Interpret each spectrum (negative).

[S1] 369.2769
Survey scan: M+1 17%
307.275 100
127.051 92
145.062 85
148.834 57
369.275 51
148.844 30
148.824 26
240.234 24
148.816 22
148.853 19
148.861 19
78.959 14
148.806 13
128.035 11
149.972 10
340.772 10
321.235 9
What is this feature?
Precursor loses C5H7NO3 to 240.234. Tentative formulas, best first: C20H37N2O4- (43% of fragment height). Retention 161 s. Energy setting: 30.

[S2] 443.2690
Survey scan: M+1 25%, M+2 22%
407.292 100 C23H39N2O4- (loss of HCl)
127.051 37 C5H7N2O2-
148.833 33
145.062 32 C5H9N2O3-
345.292 28 C22H37N2O- (loss of CH3ClO3)
148.842 17
148.817 15
148.825 15
148.851 12
148.808 10
389.281 9 C23H37N2O3- (loss of H3ClO)
148.858 8
363.302 8 C22H39N2O2- (loss of CHClO2)
398.171 7
98.036 7
210.905 6
141.016 6
148.874 6
87.998 6
79.957 6
205.994 6
82.056 5
76.044 5
76.058 5
Which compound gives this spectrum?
Likely the lipid FA 18:2 amide of glutamine (C23H40N2O4, [M+Cl]-). Another ion of the same compound would help confirm this. Retention 162 s. Energy setting: 30.

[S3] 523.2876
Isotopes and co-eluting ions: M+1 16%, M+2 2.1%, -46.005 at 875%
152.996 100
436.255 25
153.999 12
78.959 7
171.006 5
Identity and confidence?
The ion is C24H45NO9P-. The selected precursor is its M+1 isotope peak. Retention 167 s. Energy setting: 30.

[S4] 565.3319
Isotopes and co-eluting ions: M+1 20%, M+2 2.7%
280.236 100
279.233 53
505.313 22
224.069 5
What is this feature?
The ion is C27H51NO9P-. The selected precursor is its M+1 isotope peak. Retention 165 s. Energy setting: 30.

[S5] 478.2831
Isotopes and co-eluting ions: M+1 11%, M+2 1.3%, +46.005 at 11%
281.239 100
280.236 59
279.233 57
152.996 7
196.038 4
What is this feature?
A weak lead: LPE 18:2, C23H44NO7P, [M-H]-. The selected precursor is its M+2 isotope peak. Retention 165 s. Energy setting: 30.

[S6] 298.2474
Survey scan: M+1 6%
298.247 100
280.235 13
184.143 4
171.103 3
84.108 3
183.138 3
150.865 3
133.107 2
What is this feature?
The ion is C18H33O3-. The selected precursor is its M+1 isotope peak. Retention 163 s. Energy setting: 30.

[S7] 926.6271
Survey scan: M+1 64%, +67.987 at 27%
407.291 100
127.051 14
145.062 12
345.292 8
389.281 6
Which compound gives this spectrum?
No confident match or formula. Retention 161 s. Energy setting: 30.

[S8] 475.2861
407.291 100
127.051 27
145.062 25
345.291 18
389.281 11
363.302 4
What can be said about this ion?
Tentative formulas, best first: C23H43N2O6S- (87% of fragment height). Retention 162 s. Energy setting: 30.

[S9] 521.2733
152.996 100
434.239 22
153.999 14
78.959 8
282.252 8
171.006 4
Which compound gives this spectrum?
Likely the lipid LPS 18:2 (C24H44NO9P, [M-H]-). The selected precursor is its M+1 isotope peak. Retention 162 s. Energy setting: 30.

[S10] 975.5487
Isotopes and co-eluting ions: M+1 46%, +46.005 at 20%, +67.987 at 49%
279.233 100 C18H31O2-
476.279 35
406.671 6
704.803 6
773.973 6
634.945 6
590.952 6
287.108 5
302.671 5
Identity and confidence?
Best ion formula, uncertain: C46H86N2NaO14P2-. Another ion of the same compound would help confirm this. Retention 163 s. Energy setting: 30.

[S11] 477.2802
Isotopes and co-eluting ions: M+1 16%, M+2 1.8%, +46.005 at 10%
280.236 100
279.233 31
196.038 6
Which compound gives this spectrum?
The ion is C23H43NO7P-. The selected precursor is its M+1 isotope peak. Retention 165 s. Energy setting: 30.

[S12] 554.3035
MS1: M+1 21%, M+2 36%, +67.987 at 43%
279.233 100 C18H31O2-
486.286 32
504.310 14
224.069 5
Best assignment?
A weak lead: LPC 18:2, C26H50NO7P, [M+Cl]-. This scan alone may not settle the call. Retention 166 s. Energy setting: 30.

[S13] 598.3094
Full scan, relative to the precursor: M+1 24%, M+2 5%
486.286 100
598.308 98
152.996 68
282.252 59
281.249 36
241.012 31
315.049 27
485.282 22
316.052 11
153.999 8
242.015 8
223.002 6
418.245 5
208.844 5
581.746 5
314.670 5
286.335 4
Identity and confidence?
The ion is C27H50O12P-. The selected precursor is its M+1 isotope peak. Retention 161 s. Energy setting: 30.

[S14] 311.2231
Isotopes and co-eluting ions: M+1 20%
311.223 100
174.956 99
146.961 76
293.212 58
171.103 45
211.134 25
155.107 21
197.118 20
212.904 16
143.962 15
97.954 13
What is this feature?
Best ion formula, uncertain: C18H31O4-. May be an in-source fragment. Retention 166 s. Energy setting: 30.

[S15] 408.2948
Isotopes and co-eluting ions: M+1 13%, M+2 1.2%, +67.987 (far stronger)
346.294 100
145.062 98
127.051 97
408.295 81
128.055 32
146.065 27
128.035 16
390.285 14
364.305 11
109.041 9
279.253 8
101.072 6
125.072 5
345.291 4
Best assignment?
The ion is C23H39N2O4-. The selected precursor is its M+1 isotope peak. Retention 166 s. Energy setting: 30.

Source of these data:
Organism: Helicoverpa armigera
MS platform: Thermo Fusion Tribrid Orbitrap
Method: negative mode
Medium: artificial diet
Material: whole larvae
Treatment: artificial diet (control)
Time: mid response (12-24 h)
Run details: sample source: Mid
Project: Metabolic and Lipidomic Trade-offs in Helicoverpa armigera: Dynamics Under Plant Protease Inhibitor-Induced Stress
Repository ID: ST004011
